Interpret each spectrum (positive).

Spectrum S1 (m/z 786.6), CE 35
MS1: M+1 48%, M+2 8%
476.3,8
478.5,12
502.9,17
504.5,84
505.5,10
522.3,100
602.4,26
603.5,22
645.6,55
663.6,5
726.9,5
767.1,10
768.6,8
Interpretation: Best ion formula, uncertain: C44H85NO8P+. (p = 0.61). Retention 2658 s.

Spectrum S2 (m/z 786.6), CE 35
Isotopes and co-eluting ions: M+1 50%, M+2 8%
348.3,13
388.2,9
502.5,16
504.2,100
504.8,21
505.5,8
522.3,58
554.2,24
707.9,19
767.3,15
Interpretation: Best ion formula, uncertain: C44H85NO8P+. Retention 2673 s.

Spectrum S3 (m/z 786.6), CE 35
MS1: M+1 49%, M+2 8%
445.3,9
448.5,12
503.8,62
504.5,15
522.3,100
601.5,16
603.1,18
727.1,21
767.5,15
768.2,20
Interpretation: Best ion formula, uncertain: C44H85NO8P+. Retention 2675 s.

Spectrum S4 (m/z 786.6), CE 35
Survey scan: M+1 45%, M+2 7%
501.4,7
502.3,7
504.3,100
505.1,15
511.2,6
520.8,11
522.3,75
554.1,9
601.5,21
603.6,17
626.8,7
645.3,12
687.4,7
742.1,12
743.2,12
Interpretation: Best ion formula, uncertain: C44H85NO8P+. Retention 2683 s.

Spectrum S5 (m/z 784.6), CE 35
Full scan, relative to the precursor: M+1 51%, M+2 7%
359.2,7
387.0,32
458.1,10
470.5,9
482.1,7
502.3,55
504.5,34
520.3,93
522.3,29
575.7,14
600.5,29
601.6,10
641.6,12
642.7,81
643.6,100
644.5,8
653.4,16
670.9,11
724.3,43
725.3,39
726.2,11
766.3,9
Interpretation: Best ion formula, uncertain: C44H83NO8P+. Retention 2687 s.

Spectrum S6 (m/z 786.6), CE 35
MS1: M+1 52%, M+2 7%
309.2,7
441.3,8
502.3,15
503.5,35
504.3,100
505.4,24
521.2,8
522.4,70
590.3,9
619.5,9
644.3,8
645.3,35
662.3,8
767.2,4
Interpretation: Best ion formula, uncertain: C44H85NO8P+. Retention 2700 s.

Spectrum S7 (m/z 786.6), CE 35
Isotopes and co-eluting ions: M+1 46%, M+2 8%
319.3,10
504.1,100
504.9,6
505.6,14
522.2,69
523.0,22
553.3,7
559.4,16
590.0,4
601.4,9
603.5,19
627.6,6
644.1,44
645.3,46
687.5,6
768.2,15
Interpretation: Best ion formula, uncertain: C44H85NO8P+. Retention 2706 s.

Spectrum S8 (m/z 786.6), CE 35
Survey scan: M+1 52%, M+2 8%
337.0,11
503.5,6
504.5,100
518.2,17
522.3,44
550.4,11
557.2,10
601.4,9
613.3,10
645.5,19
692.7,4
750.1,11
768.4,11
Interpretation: Best ion formula, uncertain: C44H85NO8P+. (p = 0.51). Retention 2712 s.

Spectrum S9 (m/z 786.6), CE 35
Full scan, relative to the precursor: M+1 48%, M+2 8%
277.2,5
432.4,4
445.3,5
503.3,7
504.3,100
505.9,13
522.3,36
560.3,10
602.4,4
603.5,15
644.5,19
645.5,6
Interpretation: Best ion formula, uncertain: C44H85NO8P+. (p = 0.53). Retention 2721 s.

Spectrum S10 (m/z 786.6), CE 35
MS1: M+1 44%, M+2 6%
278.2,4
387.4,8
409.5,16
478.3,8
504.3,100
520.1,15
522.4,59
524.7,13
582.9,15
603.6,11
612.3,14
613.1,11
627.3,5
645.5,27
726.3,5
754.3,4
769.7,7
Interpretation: Best ion formula, uncertain: C44H85NO8P+. Retention 2731 s.

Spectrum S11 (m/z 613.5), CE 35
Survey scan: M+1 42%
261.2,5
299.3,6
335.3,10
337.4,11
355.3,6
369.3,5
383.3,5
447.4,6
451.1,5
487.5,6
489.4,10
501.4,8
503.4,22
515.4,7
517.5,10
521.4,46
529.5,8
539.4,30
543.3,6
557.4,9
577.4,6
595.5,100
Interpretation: Best ion formula, uncertain: C39H65O5+. The call may need more than this one scan. Retention 2741 s.

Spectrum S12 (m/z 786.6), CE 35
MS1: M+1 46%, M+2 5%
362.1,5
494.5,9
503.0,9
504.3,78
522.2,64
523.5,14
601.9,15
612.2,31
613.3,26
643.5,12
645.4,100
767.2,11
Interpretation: Best ion formula, uncertain: C44H85NO8P+. Retention 2743 s.

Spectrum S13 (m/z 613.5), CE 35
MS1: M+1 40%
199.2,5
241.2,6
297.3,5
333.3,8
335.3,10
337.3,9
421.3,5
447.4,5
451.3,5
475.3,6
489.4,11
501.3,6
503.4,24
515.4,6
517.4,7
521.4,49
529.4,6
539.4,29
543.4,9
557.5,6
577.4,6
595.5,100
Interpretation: Best ion formula, uncertain: C39H65O5+. (p = 0.57). Retention 2751 s.

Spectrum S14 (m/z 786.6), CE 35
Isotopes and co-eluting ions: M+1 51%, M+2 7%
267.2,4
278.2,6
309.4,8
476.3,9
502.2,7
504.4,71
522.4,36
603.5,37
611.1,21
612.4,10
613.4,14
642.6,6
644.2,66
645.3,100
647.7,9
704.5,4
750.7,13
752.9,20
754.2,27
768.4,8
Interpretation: Best ion formula, uncertain: C44H85NO8P+. Retention 2756 s.

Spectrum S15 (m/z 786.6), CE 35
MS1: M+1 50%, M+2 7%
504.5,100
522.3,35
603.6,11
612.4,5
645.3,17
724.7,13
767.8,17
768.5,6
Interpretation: Best ion formula, uncertain: C44H85NO8P+. (p = 0.52). Retention 2766 s.

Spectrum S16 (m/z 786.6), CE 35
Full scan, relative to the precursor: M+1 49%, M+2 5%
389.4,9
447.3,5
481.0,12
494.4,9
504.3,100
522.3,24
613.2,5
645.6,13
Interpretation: Best ion formula, uncertain: C44H85NO8P+. Retention 2778 s.

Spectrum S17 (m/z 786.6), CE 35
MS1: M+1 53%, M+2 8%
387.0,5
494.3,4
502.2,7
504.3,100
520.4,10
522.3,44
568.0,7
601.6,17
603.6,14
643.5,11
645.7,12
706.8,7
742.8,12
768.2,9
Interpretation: Best ion formula, uncertain: C44H85NO8P+. Retention 2785 s.

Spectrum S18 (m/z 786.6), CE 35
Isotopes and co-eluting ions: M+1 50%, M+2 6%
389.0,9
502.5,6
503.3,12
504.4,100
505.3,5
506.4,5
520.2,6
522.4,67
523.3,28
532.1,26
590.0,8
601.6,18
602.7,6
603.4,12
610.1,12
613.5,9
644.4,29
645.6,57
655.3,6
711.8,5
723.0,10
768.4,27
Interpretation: Best ion formula, uncertain: C44H85NO8P+. Retention 2790 s.

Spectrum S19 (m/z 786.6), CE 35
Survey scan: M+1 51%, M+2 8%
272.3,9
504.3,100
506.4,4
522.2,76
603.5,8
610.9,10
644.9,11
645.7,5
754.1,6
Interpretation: Best ion formula, uncertain: C44H85NO8P+. (p = 0.61). Retention 2792 s.

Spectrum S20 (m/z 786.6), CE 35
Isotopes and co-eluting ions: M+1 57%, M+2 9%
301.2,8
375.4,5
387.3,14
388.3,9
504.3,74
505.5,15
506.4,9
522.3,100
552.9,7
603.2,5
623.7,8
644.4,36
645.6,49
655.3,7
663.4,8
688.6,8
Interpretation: Best ion formula, uncertain: C44H85NO8P+. Retention 2798 s.

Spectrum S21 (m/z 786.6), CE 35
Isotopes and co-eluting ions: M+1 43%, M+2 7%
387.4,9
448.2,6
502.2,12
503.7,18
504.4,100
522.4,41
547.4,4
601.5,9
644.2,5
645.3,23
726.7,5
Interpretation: Best ion formula, uncertain: C44H85NO8P+. Retention 2804 s.

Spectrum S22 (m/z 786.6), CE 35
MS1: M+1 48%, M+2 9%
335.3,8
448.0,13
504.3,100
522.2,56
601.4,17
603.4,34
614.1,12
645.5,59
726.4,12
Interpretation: Best ion formula, uncertain: C44H85NO8P+. (p = 0.55). Retention 2835 s.

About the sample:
Organism listed for the study: Spinacia oleracea
Mass spectrometer: LTQ-FT (Thermo Fisher Scientific)
Sample metadata: tissue: leaf; cultivar: Nihon; treatment: UV cut film; organism: Spinacia oleracea
